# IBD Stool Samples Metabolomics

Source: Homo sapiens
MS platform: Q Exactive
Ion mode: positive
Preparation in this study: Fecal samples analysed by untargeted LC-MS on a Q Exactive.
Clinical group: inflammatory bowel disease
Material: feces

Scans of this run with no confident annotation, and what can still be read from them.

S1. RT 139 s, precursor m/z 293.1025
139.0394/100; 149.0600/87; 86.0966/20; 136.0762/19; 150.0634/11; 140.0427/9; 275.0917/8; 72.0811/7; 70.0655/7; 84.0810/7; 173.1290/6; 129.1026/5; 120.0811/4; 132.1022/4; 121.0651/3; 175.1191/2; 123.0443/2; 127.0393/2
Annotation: Fragments with one fitting formula: 173.1290 C8H17N2O2+, 139.0394 C7H7O3+, 136.0762 C8H10NO+, 129.1026 C6H13N2O+, 86.0966 C5H12N+, 84.0810 C5H10N+, 72.0811 C4H10N+, 70.0655 C4H8N+.

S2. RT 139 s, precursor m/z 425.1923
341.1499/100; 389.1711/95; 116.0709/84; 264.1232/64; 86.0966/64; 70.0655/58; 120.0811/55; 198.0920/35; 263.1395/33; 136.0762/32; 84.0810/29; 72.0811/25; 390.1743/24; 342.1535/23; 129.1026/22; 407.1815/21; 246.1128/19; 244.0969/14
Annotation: Ion C20H29N2O8+, likely [M+H]+ of C20H28N2O8; structure open. Class: Carboxylic acids and derivatives.
Ranked candidates for C20H28N2O8 [M+H]+: O=C(CNC(Cc1ccccc1)C(=O)N1CCCC1C(=O)O)C(O)C(O)C(O)CO (in silico): 12% | O=C(O)C1CCCN1C(=O)C(Cc1ccccc1)NCC1(O)OC(CO)C(O)C1O (in silico): 4% | not listed: 84%
Peak formulas, by exact mass: 70.0655 C4H8N+ | 72.0811 C4H10N+ | 84.0810 C5H10N+ | 86.0966 C5H12N+ | 116.0709 C5H10NO2+ | 120.0811 C8H10N+ | 129.1026 C6H13N2O+ | 136.0762 C8H10NO+ | 198.0920 C13H12NO+ | 244.0969 C14H14NO3+ | 246.1128 C14H16NO3+ | 263.1395 C14H19N2O3+ | 264.1232 C14H18NO4+ | 341.1499 C19H21N2O4+ (CH8O4 lost) | 389.1711 C20H25N2O6+ (2 H2O lost) | 407.1815 C20H27N2O7+ (H2O lost)

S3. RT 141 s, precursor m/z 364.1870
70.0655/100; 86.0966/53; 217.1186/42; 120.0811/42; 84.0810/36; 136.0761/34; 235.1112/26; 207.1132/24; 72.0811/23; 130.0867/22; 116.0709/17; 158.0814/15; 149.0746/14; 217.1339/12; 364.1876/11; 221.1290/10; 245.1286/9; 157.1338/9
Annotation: Tentatively Thr-Phe-Pro, CC(O)C(N)C(=O)NC(Cc1ccccc1)C(=O)N1CCCC1C(=O)O or a related isomer (C18H25N3O5, [M+H]+). Class: Carboxylic acids and derivatives.
Ranked candidates for C18H25N3O5 [M+H]+: Thr-Phe-Pro, CC(O)C(N)C(=O)NC(Cc1ccccc1)C(=O)N1CCCC1C(=O)O: 41% | Pro-Thr-Phe, CC(O)C(NC(=O)C1CCCN1)C(=O)NC(Cc1ccccc1)C(=O)O: 4% | Phe-Thr-Pro, CC(O)C(NC(=O)C(N)Cc1ccccc1)C(=O)N1CCCC1C(=O)O: 3% | not listed: 52%
Peak formulas, by exact mass: 70.0655 C4H8N+ | 72.0811 C4H10N+ | 84.0810 C5H10N+ | 86.0966 C5H12N+ | 116.0709 C5H10NO2+ | 120.0811 C8H10N+ | 130.0867 C6H12NO2+ | 136.0761 C8H10NO+ | 157.1338 C8H17N2O+ | 158.0814 C7H12NO3+ | 207.1132 C11H15N2O2+ | 217.1186 C9H17N2O4+ | 217.1339 C13H17N2O+ | 221.1290 C12H17N2O2+ | 235.1112 C15H13N3+• | 245.1286 C14H17N2O2+ | 364.1876 precursor

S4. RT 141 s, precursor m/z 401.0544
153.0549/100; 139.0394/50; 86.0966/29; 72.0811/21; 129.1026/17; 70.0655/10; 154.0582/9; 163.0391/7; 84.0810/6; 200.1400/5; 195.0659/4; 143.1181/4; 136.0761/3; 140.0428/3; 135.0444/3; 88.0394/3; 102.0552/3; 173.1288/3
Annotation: Fragments with one fitting formula: 153.0549 C8H9O3+, 139.0394 C7H7O3+, 129.1026 C6H13N2O+, 86.0966 C5H12N+, 84.0810 C5H10N+, 72.0811 C4H10N+, 70.0655 C4H8N+.

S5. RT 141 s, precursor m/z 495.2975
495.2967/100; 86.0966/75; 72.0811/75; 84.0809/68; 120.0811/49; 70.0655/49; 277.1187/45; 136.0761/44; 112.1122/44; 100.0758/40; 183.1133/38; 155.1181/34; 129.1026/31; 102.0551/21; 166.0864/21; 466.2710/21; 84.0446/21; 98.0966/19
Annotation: Ion C28H39N4O4+, likely [M+H]+ of C28H38N4O4; structure open.
Ranked candidates for C28H38N4O4 [M+H]+: O=C1CC2NCCCNCCCCN(CCCN1)C(=O)CCc1ccc(O)c(c1)Oc1ccc2cc1 (in silico): 17% | not listed: 83%
Peak formulas, by exact mass: 70.0655 C4H8N+ | 72.0811 C4H10N+ | 84.0446 C4H6NO+ | 84.0809 C5H10N+ | 86.0966 C5H12N+ | 98.0966 C6H12N+ | 100.0758 C5H10NO+ | 102.0551 C4H8NO2+ | 112.1122 C7H14N+ | 120.0811 C8H10N+ | 129.1026 C6H13N2O+ | 136.0761 C8H10NO+ | 155.1181 C8H15N2O+ | 166.0864 C9H12NO2+ | 183.1133 C9H15N2O2+ | 277.1187 C14H17N2O4+ | 466.2710 C27H36N3O4+ (CH3N lost) | 495.2967 precursor

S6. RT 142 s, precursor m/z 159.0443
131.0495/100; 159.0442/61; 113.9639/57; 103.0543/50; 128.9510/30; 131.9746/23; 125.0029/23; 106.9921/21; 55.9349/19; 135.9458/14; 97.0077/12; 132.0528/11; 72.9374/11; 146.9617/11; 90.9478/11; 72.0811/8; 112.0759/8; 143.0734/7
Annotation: The ion is C10H7O2+. This ion alone may not settle the call.

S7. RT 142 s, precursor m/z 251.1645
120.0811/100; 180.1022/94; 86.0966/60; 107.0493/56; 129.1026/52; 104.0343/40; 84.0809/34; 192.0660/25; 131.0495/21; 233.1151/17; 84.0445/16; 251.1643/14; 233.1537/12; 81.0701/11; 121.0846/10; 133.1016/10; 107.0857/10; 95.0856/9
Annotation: Losses from the precursor: H2O to 233.1537. Fragments with one fitting formula: 133.1016 C10H13+, 129.1026 C6H13N2O+, 107.0857 C8H11+, 107.0493 C7H7O+, 95.0856 C7H11+, 86.0966 C5H12N+, 84.0809 C5H10N+, 81.0701 C6H9+.

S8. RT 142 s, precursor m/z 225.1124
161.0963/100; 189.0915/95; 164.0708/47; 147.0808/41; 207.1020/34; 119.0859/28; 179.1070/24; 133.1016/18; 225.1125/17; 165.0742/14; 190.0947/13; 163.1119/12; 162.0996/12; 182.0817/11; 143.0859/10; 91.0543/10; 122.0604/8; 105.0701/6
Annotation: Ion C12H17O4+, likely [M+H]+ of C12H16O4; structure open.
Peak formulas, by exact mass: 91.0543 C7H7+ | 105.0701 C8H9+ | 119.0859 C9H11+ | 133.1016 C10H13+ (C2H4O4 lost) | 143.0859 C11H11+ (CH6O4 lost) | 147.0808 C10H11O+ (C2H6O3 lost) | 161.0963 C11H13O+ (CH2O2 + H2O lost) | 163.1119 C11H15O+ (CH2O3 lost) | 179.1070 C11H15O2+ (CH2O2 lost) | 189.0915 C12H13O2+ (2 H2O lost) | 207.1020 C12H15O3+ (H2O lost) | 225.1125 precursor

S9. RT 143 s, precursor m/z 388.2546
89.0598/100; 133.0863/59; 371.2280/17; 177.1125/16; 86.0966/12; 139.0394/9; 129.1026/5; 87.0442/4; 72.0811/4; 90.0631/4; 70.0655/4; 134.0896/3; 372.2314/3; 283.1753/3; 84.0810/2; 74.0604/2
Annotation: [M+NH4]+ of C16H34O9, probably Octaethylene glycol, OCCOCCOCCOCCOCCOCCOCCOCCO. Class: Organooxygen compounds.
Ranked candidates for C16H34O9 [M+NH4]+: Octaethylene glycol, OCCOCCOCCOCCOCCOCCOCCOCCO: 89% | not listed: 11%
Peak formulas, by exact mass: 87.0442 C4H7O2+ | 89.0598 C4H9O2+ from *CCOCCO | 133.0863 C6H13O3+ from *CCOCCOCCO | 139.0394 C7H7O3+ | 177.1125 C8H17O4+ from *CCOCCOCCOCCO | 371.2280 C16H35O9+ (NH3 lost)

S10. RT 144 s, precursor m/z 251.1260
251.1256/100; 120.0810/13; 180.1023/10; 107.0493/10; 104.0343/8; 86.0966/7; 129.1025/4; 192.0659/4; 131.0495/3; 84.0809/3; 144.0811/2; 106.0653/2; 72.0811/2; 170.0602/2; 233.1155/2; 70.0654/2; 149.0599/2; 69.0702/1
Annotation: Losses from the precursor: H2O to 233.1155. Fragments with one fitting formula: 144.0811 C10H10N+, 129.1025 C6H13N2O+, 120.0810 C8H10N+, 107.0493 C7H7O+, 106.0653 C7H8N+, 86.0966 C5H12N+, 84.0809 C5H10N+, 72.0811 C4H10N+, 70.0654 C4H8N+, 69.0702 C5H9+.

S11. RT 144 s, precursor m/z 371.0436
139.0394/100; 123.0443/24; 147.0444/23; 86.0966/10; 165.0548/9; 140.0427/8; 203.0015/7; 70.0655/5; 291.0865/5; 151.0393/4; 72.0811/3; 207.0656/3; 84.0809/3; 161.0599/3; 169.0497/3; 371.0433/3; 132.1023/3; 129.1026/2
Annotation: Fragments with one fitting formula: 139.0394 C7H7O3+, 123.0443 C7H7O2+, 86.0966 C5H12N+, 70.0655 C4H8N+.

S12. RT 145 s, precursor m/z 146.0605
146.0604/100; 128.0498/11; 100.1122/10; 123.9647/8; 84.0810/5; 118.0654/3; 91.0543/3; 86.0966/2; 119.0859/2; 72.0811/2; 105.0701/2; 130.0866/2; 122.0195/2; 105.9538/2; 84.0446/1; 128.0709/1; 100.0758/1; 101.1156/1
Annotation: Ion formula probably C9H8NO+.

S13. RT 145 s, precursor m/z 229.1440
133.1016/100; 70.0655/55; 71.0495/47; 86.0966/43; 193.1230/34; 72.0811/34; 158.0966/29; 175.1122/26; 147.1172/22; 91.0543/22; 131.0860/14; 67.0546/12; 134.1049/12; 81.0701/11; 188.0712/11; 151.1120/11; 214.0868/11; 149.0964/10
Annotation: Losses from the precursor: 2 H2O to 193.1230, 3 H2O to 175.1122. Fragments with one fitting formula: 158.0966 C11H12N+, 151.1120 C10H15O+, 86.0966 C5H12N+, 81.0701 C6H9+, 72.0811 C4H10N+, 71.0495 C4H7O+, 70.0655 C4H8N+, 67.0546 C5H7+.

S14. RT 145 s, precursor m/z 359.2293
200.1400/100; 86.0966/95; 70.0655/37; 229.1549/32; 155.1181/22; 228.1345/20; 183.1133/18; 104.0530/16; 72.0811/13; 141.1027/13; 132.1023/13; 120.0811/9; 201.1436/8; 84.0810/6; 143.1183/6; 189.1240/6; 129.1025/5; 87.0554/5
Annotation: Tentatively Asn-Leu-Ile, CCC(C)C(NC(=O)C(CC(C)C)NC(=O)C(N)CC(N)=O)C(=O)O or a related isomer (C16H30N4O5, [M+H]+). Class: Polypeptides.
Peak formulas, by exact mass: 70.0655 C4H8N+ | 72.0811 C4H10N+ | 84.0810 C5H10N+ | 86.0966 C5H12N+ | 87.0554 C3H7N2O+ | 120.0811 C8H10N+ | 129.1025 C6H13N2O+ | 132.1023 C6H14NO2+ | 141.1027 C7H13N2O+ | 143.1183 C7H15N2O+ | 155.1181 C8H15N2O+ | 183.1133 C9H15N2O2+ | 189.1240 C8H17N2O3+ | 200.1400 C9H18N3O2+ | 228.1345 C10H18N3O3+ | 229.1549 C11H21N2O3+

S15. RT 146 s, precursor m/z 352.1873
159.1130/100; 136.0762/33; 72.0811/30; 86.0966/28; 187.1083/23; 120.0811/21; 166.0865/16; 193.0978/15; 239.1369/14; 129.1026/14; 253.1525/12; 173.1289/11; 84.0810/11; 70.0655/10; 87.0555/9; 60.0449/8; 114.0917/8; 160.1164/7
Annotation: Tentatively Val-Ser-Phe, CC(C)C(N)C(=O)NC(CO)C(=O)NC(Cc1ccccc1)C(=O)O or a related isomer (C17H25N3O5, [M+H]+). Class: Polypeptides.
Ranked candidates for C17H25N3O5 [M+H]+: Val-Ser-Phe, CC(C)C(N)C(=O)NC(CO)C(=O)NC(Cc1ccccc1)C(=O)O: 69% | Ser-Val-Phe, CC(C)C(NC(=O)C(N)CO)C(=O)NC(Cc1ccccc1)C(=O)O: 4% | not listed: 27%
Peak formulas, by exact mass: 60.0449 C2H6NO+ | 70.0655 C4H8N+ | 72.0811 C4H10N+ | 84.0810 C5H10N+ | 86.0966 C5H12N+ | 87.0555 C3H7N2O+ | 114.0917 C6H12NO+ | 120.0811 C8H10N+ | 129.1026 C6H13N2O+ | 136.0762 C8H10NO+ | 159.1130 C7H15N2O2+ | 166.0865 C9H12NO2+ | 173.1289 C8H17N2O2+ | 187.1083 C8H15N2O3+ | 193.0978 C10H13N2O2+

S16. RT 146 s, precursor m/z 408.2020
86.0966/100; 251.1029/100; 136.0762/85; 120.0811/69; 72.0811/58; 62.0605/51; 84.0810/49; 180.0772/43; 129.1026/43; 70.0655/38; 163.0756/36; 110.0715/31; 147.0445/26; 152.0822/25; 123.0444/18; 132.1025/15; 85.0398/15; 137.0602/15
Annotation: Ion C21H30NO7+, likely [M+H]+ of C21H29NO7; structure open. A better scan would help confirm this.
Peak formulas, by exact mass: 62.0605 C2H8NO+ | 70.0655 C4H8N+ | 72.0811 C4H10N+ | 84.0810 C5H10N+ | 86.0966 C5H12N+ | 120.0811 C8H10N+ | 123.0444 C7H7O2+ | 132.1025 C6H14NO2+ | 136.0762 C8H10NO+ | 137.0602 C8H9O2+ | 147.0445 C9H7O2+ | 163.0756 C10H11O2+

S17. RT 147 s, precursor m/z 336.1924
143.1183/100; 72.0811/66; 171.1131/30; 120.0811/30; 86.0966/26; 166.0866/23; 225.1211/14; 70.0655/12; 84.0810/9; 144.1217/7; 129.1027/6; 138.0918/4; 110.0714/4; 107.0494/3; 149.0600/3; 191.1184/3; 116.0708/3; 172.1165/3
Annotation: Tentatively Ala-Val-Phe, CC(N)C(=O)NC(C(=O)NC(Cc1ccccc1)C(=O)O)C(C)C or a related isomer (C17H25N3O4, [M+H]+). Class: Polypeptides.
Ranked candidates for C17H25N3O4 [M+H]+: Ala-Val-Phe, CC(N)C(=O)NC(C(=O)NC(Cc1ccccc1)C(=O)O)C(C)C: 25% | Val-Ala-Phe, CC(NC(=O)C(N)C(C)C)C(=O)NC(Cc1ccccc1)C(=O)O: 7% | not listed: 68%
Peak formulas, by exact mass: 70.0655 C4H8N+ | 72.0811 C4H10N+ | 84.0810 C5H10N+ | 86.0966 C5H12N+ | 120.0811 C8H10N+ | 129.1027 C6H13N2O+ | 143.1183 C7H15N2O+ | 166.0866 C9H12NO2+ | 171.1131 C8H15N2O2+

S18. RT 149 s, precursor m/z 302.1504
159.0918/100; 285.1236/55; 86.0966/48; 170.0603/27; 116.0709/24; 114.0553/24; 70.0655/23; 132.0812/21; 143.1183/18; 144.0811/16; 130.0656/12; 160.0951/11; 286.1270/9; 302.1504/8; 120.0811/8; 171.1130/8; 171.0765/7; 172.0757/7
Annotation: Likely trp-pro, NC(Cc1c[nH]c2ccccc12)C(=O)N1CCCC1C(=O)O or a close isomer (C16H19N3O3, [M+H]+). Class: Carboxylic acids and derivatives.
Ranked candidates for C16H19N3O3 [M+H]+: trp-pro, NC(Cc1c[nH]c2ccccc12)C(=O)N1CCCC1C(=O)O: 80% | not listed: 20%
Peak formulas, by exact mass: 70.0655 C4H8N+ | 86.0966 C5H12N+ | 114.0553 C5H8NO2+ | 116.0709 C5H10NO2+ | 120.0811 C8H10N+ | 130.0656 C9H8N+ | 132.0812 C9H10N+ | 143.1183 C7H15N2O+ | 144.0811 C10H10N+ | 159.0918 C10H11N2+ | 170.0603 C11H8NO+ | 171.0765 C7H11N2O3+ | 171.1130 C8H15N2O2+ | 172.0757 C11H10NO+ | 285.1236 C16H17N2O3+ (NH3 lost) | 302.1504 precursor

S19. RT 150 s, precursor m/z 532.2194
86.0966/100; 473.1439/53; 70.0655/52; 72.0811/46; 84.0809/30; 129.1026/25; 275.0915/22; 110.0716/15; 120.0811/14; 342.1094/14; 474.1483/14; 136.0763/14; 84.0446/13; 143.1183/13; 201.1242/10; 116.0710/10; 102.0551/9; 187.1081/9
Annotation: Fragments with one fitting formula: 143.1183 C7H15N2O+, 136.0763 C8H10NO+, 129.1026 C6H13N2O+, 120.0811 C8H10N+, 116.0710 C5H10NO2+, 110.0716 C5H8N3+, 102.0551 C4H8NO2+, 86.0966 C5H12N+, 84.0809 C5H10N+, 84.0446 C4H6NO+, 72.0811 C4H10N+, 70.0655 C4H8N+.

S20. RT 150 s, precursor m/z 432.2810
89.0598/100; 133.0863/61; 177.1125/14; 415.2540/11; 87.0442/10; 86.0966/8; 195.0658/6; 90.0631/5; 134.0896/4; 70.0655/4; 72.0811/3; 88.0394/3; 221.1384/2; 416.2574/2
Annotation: [M+NH4]+ of C18H38O10, probably Nonaethylene glycol, OCCOCCOCCOCCOCCOCCOCCOCCOCCO. Class: Organooxygen compounds.
Ranked candidates for C18H38O10 [M+NH4]+: Nonaethylene glycol, OCCOCCOCCOCCOCCOCCOCCOCCOCCO: 86% | not listed: 14%
Peak formulas, by exact mass: 87.0442 C4H7O2+ | 89.0598 C4H9O2+ from *CCOCCO | 133.0863 C6H13O3+ from *CCOCCOCCO | 177.1125 C8H17O4+ from *CCOCCOCCOCCO | 195.0658 C10H11O4+ | 415.2540 C18H39O10+ (NH3 lost)

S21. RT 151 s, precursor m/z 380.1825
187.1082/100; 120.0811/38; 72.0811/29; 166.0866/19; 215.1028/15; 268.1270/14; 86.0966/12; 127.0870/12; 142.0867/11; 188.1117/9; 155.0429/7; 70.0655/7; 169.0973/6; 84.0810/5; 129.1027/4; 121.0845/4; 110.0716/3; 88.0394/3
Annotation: Tentatively Asp-Val-Phe, CC(C)C(NC(=O)C(N)CC(=O)O)C(=O)NC(Cc1ccccc1)C(=O)O or a related isomer (C18H25N3O6, [M+H]+). Class: Polypeptides.
Ranked candidates for C18H25N3O6 [M+H]+: Asp-Val-Phe, CC(C)C(NC(=O)C(N)CC(=O)O)C(=O)NC(Cc1ccccc1)C(=O)O: 66% | not listed: 34%
Peak formulas, by exact mass: 70.0655 C4H8N+ | 72.0811 C4H10N+ | 84.0810 C5H10N+ | 86.0966 C5H12N+ | 120.0811 C8H10N+ | 127.0870 C6H11N2O+ | 142.0867 C7H12NO2+ | 166.0866 C9H12NO2+ | 169.0973 C8H13N2O2+ | 187.1082 C8H15N2O3+ | 215.1028 C9H15N2O4+

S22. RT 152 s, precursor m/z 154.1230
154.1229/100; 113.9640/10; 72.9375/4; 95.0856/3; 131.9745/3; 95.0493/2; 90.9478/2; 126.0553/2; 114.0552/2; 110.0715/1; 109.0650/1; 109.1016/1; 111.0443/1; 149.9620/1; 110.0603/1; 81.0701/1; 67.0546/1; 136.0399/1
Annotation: Ion formula probably C9H16NO+.

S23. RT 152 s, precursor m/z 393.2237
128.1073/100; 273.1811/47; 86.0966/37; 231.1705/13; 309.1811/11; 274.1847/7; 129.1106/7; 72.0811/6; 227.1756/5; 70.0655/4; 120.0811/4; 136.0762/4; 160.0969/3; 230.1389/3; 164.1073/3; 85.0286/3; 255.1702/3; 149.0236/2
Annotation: Ion C17H33N2O8+, likely [M+H]+ of C17H32N2O8; structure open. A better scan would help confirm this.
Peak formulas, by exact mass: 70.0655 C4H8N+ | 72.0811 C4H10N+ | 86.0966 C5H12N+ | 128.1073 C7H14NO+ | 227.1756 C12H23N2O2+ | 231.1705 C11H23N2O3+ | 273.1811 C13H25N2O4+ | 309.1811 C16H25N2O4+ (CH8O4 lost)

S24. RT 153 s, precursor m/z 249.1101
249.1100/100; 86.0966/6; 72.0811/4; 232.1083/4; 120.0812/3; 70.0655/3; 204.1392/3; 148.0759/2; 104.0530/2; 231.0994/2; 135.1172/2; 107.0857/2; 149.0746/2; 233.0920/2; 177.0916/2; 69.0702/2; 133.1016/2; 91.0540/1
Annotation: Losses from the precursor: H2O to 231.0994. Fragments with one fitting formula: 135.1172 C10H15+, 133.1016 C10H13+, 120.0812 C8H10N+, 107.0857 C8H11+, 91.0540 C7H7+, 86.0966 C5H12N+, 72.0811 C4H10N+, 70.0655 C4H8N+, 69.0702 C5H9+.

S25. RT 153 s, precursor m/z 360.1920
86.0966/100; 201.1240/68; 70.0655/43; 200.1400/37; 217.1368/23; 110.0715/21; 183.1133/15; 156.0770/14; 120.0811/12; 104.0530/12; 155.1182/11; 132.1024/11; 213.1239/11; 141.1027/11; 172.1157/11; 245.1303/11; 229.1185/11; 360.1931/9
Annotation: Tentatively Phe-Pro-Pro, NC(Cc1ccccc1)C(=O)N1CCCC1C(=O)N1CCCC1C(=O)O or a related isomer (C19H25N3O4, [M+H]+). Class: Polypeptides.
Ranked candidates for C19H25N3O4 [M+H]+: Phe-Pro-Pro, NC(Cc1ccccc1)C(=O)N1CCCC1C(=O)N1CCCC1C(=O)O: 68% | not listed: 32%
Peak formulas, by exact mass: 70.0655 C4H8N+ | 86.0966 C5H12N+ | 110.0715 C5H8N3+ | 120.0811 C8H10N+ | 132.1024 C6H14NO2+ | 141.1027 C7H13N2O+ | 155.1182 C8H15N2O+ | 156.0770 C6H10N3O2+ | 183.1133 C9H15N2O2+ | 200.1400 C9H18N3O2+ | 201.1240 C9H17N2O3+ | 213.1239 C10H17N2O3+ | 229.1185 C10H17N2O4+ | 360.1931 precursor
